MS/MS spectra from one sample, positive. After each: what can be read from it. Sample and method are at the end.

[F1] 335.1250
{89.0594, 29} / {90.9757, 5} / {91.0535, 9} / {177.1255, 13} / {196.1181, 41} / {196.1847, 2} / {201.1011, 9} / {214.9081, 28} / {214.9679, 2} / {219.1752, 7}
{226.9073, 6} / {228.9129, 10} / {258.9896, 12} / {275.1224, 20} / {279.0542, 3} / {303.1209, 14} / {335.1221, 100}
Small ions: 91.0535 C7H7+, 89.0594 C4H9O2+. Often a marker: 91.0535 (benzyl or tropylium), 89.0594 (polyethylene glycol unit); isomers are possible.

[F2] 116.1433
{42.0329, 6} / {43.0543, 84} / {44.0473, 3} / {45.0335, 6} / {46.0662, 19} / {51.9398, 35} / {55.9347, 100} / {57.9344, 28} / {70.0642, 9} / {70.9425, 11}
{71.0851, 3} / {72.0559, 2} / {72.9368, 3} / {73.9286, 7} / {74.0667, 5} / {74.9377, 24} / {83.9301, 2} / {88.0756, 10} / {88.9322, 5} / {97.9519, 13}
Composition C7H18N+; not identified further. Some main peaks are unassigned, so the spectrum may be mixed.

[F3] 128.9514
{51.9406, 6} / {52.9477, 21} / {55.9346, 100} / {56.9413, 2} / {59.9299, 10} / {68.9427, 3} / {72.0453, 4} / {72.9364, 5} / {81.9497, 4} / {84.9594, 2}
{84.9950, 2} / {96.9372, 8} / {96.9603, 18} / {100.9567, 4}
Likely inorganic or metal-containing ion.

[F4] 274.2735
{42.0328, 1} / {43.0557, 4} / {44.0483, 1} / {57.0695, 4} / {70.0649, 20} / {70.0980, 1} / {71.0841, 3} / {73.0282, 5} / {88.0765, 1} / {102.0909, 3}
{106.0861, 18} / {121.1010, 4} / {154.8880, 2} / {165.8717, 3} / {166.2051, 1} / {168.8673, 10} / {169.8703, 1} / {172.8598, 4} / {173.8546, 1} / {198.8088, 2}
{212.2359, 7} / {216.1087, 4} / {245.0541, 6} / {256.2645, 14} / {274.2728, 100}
[M+H]+ of C16H35NO2; a weak lead is Lauryldiethanolamine, CCCCCCCCCCCCN(CCO)CCO or something close to it.
Structure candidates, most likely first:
- Lauryldiethanolamine, CCCCCCCCCCCCN(CCO)CCO as [M+H]+, p=33%
- Palmitic acid, CCCCCCCCCCCCCCCC(=O)O as [M+NH4]+, p=9%
- none of these, p=58%
Annotated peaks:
- 42.0328 C2H4N+
- 57.0695 C4H9+
- 70.0649 C4H8N+
- 73.0282 C3H5O2+
- 102.0909 C5H12NO+
- 106.0861 C4H12NO2+
- 121.1010 C9H13+
- 212.2359 C14H30N+ (loss of C2H6O2)
- 274.2728 precursor

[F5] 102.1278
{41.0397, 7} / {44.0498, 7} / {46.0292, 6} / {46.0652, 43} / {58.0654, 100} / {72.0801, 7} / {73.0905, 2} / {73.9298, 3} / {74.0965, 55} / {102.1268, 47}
[M+H]+ of C6H15N, probably Triethylamine, CCN(CC)CC. Class: Organonitrogen compounds.
Structure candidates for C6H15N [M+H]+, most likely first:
- Triethylamine, CCN(CC)CC, p=80%
- none of these, p=20%
Annotated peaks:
- 44.0498 C2H6N+ (loss of C4H10)
- 46.0652 C2H8N+ (loss of C4H8)
- 58.0654 C3H8N+ (loss of C3H8)
- 72.0801 C4H10N+ (loss of C2H6)
- 74.0965 C4H12N+ (loss of C2H4)
- 102.1268 precursor

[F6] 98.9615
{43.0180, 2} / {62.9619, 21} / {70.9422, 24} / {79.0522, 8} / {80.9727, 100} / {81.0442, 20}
Likely inorganic or metal-containing ion.

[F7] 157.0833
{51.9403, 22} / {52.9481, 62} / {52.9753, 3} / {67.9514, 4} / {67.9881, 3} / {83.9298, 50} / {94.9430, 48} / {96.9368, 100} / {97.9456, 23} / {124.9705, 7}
Likely inorganic or metal-containing ion.

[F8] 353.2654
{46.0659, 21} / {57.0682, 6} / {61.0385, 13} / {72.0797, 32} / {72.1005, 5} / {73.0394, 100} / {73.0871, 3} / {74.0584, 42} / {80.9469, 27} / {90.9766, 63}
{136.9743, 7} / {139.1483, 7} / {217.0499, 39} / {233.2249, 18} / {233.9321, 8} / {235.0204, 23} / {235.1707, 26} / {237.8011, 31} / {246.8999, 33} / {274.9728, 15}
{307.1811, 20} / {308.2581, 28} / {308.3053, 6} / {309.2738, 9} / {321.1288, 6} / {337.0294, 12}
Small ions: 139.1483 C10H19+, 73.0394 C2H5N2O+.

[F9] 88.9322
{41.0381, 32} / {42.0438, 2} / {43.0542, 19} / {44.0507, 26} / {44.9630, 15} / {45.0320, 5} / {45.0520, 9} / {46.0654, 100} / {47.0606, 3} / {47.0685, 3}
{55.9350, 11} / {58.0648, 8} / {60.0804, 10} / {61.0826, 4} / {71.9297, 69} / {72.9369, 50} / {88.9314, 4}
Probably not a sample metabolite as such: iron adduct ion, FeHO2+.

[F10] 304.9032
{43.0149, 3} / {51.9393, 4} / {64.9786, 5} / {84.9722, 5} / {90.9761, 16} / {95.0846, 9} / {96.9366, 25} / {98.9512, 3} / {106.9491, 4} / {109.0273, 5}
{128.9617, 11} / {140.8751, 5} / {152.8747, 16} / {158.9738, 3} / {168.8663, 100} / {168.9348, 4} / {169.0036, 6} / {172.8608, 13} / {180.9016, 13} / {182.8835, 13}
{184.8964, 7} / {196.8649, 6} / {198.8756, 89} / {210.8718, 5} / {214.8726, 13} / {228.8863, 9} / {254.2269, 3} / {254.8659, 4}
Likely inorganic or metal-containing ion.

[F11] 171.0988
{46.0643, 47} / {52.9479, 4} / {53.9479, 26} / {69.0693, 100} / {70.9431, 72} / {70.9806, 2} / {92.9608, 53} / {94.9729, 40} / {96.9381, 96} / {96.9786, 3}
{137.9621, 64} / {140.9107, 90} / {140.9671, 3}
Small ions: 46.0643 C2H8N+.

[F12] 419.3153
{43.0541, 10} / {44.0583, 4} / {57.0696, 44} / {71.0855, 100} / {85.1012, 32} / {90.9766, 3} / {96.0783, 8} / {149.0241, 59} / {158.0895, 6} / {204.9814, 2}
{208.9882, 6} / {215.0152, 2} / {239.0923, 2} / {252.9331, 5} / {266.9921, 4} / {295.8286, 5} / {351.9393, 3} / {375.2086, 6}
Best ion formula, uncertain: C26H43O4+. This spectrum alone may not be enough to confirm it.
Annotated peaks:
- 43.0541 C3H7+
- 57.0696 C4H9+
- 71.0855 C5H11+
- 85.1012 C6H13+

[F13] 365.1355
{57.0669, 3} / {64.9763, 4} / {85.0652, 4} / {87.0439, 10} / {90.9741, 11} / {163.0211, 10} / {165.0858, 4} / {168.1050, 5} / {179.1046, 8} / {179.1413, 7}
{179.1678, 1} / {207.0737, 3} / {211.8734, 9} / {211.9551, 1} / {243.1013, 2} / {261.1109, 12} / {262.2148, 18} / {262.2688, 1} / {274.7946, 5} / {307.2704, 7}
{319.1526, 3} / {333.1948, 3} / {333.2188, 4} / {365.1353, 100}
Best ion formula, uncertain: C20H22NaO5+. This spectrum alone may not be enough to confirm it.

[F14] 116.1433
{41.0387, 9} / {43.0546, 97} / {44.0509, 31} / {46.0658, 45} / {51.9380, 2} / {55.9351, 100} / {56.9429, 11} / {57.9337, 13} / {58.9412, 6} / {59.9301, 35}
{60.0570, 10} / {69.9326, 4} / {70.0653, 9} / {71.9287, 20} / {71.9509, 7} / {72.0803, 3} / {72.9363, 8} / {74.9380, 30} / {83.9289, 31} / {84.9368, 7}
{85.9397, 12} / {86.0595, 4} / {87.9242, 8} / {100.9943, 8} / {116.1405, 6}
C7H18N+; most likely C7H17N as [M+H]+. No structure assigned. Some main peaks are unassigned, so the spectrum may be mixed.

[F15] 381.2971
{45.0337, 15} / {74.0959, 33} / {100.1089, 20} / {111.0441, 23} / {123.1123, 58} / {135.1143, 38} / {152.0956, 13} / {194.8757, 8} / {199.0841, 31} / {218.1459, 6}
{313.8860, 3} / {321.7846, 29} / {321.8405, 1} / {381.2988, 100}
Small ions: 111.0441 C6H7O2+, 74.0959 C4H12N+, 45.0337 C2H5O+.

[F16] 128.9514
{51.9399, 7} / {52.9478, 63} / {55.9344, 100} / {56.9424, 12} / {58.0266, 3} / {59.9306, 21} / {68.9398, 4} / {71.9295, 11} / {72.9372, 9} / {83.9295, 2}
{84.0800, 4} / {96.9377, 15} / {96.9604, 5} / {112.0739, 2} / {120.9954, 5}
Likely inorganic or metal-containing ion.

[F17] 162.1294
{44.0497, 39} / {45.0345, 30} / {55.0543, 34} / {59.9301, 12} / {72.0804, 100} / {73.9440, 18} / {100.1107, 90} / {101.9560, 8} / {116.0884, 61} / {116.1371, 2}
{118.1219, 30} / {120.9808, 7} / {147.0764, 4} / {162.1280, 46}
Losses from the precursor: C2H6O to 116.0884. Small ions: 72.0804 C4H10N+, 55.0543 C4H7+, 44.0497 C2H6N+.

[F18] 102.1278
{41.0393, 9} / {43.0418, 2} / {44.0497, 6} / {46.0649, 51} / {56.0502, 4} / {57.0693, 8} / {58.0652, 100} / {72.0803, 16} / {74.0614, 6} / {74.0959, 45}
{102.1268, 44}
[M+H]+ of C6H15N, probably Triethylamine, CCN(CC)CC. Class: Organonitrogen compounds.
Structure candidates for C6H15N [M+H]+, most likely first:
- Triethylamine, CCN(CC)CC, p=80%
- none of these, p=20%
Annotated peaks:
- 41.0393 C3H5+ (loss of C3H11N)
- 44.0497 C2H6N+ (loss of C4H10)
- 46.0649 C2H8N+ (loss of C4H8)
- 57.0693 C4H9+ (loss of C2H7N)
- 58.0652 C3H8N+ (loss of C3H8)
- 72.0803 C4H10N+ (loss of C2H6)
- 74.0959 C4H12N+ (loss of C2H4)
- 102.1268 precursor

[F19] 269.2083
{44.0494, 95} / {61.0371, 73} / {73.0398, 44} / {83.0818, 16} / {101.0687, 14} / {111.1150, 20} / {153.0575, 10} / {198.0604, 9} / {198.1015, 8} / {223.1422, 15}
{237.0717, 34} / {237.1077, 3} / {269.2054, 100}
Small ions: 44.0494 C2H6N+.

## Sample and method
Species: Homo sapiens
Acquired on: 6545 Q-TOF LC/MS
Study: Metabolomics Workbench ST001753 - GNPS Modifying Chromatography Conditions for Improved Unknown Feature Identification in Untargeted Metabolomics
Tags: GNPS
